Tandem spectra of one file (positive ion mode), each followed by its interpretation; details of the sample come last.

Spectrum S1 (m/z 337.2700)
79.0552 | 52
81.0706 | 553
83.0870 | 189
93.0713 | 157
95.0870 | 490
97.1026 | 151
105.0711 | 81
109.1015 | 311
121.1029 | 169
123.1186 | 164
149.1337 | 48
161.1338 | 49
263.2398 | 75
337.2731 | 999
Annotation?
Small ions: 161.1338 C12H17+, 149.1337 C11H17+, 109.1015 C8H13+, 81.0706 C6H9+, 79.0552 C6H7+. RT 7.3 min.

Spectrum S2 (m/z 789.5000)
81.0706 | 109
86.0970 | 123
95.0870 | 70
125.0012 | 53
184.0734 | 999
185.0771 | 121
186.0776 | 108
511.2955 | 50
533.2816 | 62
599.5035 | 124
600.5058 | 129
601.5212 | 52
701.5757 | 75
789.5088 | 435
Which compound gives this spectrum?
Small ions: 86.0970 C5H12N+, 81.0706 C6H9+. RT 6.7 min.

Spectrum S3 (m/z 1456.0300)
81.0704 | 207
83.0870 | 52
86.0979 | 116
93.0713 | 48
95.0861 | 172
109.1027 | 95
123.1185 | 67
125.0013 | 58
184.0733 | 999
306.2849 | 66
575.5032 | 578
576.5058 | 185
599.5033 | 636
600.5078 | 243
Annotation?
Small ions: 95.0861 C7H11+, 81.0704 C6H9+. RT 7.8 min.

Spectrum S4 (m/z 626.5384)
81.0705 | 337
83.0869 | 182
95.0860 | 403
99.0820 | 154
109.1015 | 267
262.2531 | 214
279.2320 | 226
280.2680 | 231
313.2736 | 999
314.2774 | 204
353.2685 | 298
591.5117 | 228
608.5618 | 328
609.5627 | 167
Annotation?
Small ions: 109.1015 C8H13+, 95.0860 C7H11+, 81.0705 C6H9+. RT 7.2 min.

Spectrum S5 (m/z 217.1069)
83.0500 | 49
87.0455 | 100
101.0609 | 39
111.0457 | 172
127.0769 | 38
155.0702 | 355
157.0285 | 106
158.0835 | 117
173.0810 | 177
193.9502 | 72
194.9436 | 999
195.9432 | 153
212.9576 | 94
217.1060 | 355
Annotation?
Tentative composition C10H17O5+. The call may need more than this one scan. Some main peaks are unassigned, so the spectrum may be mixed. RT 8.5 min.

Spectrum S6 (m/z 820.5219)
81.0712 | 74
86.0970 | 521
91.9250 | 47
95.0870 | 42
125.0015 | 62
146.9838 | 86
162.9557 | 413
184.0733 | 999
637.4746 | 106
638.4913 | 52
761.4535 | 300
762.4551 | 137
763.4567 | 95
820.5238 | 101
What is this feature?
Mass differences fit C3H9N to 761.4535. Small ions: 86.0970 C5H12N+. RT 7.8 min.

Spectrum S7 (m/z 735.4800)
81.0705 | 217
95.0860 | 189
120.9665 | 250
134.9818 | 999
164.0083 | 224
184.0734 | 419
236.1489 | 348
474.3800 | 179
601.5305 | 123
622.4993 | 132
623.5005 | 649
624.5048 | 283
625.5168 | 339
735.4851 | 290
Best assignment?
Small ions: 95.0860 C7H11+, 81.0705 C6H9+. RT 7.7 min.

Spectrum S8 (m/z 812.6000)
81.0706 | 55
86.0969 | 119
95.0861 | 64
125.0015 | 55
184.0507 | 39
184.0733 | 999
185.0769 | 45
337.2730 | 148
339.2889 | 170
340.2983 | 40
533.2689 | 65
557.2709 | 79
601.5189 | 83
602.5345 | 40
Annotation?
Small ions: 95.0861 C7H11+, 86.0969 C5H12N+, 81.0706 C6H9+. RT 7.1 min.

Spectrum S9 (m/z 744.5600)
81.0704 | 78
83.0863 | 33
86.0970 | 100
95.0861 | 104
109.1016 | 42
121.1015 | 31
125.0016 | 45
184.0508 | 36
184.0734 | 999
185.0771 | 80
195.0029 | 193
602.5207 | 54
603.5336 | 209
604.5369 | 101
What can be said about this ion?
Small ions: 95.0861 C7H11+, 86.0970 C5H12N+, 81.0704 C6H9+. RT 7.7 min.

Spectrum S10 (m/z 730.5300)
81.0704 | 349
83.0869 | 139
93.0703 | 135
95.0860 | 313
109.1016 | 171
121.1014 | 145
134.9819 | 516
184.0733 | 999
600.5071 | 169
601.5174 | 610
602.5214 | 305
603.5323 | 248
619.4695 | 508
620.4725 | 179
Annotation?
Small ions: 121.1014 C9H13+, 109.1016 C8H13+, 95.0860 C7H11+, 93.0703 C7H9+, 81.0704 C6H9+. RT 6.9 min.

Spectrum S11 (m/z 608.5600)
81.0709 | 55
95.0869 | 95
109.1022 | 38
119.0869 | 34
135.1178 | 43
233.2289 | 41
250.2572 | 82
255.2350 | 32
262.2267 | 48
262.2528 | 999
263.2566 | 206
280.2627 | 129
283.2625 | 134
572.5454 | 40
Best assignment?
Tentative composition C38H74NO4+. Another ion of the same compound would help confirm this. Confidence 0.54. RT 7.5 min.
Peaks:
- 81.0709 C6H9+
- 135.1178 C10H15+
- 262.2528 C18H32N+

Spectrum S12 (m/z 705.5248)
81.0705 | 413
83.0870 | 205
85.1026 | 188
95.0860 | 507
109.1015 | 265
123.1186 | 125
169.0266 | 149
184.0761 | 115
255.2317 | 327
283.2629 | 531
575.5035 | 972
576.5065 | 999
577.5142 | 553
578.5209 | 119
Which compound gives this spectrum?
[M+NH4]+ of C38H71O8P; a weak lead is CCCCCCC=CCC=CCCCCCCCCCC(=O)OC(COC(=O)CCCCCCCCCCCC)COP(=O)(O)OC or something close to it. What was isolated is the M+1 isotope of that ion. Confidence 0.51. RT 6.9 min.

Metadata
Source: Zea mays
Instrument: Q-Exactive
Method: Q-Exactive LC-MS/MS
Health: infected
Dataset: 3D-Maize I
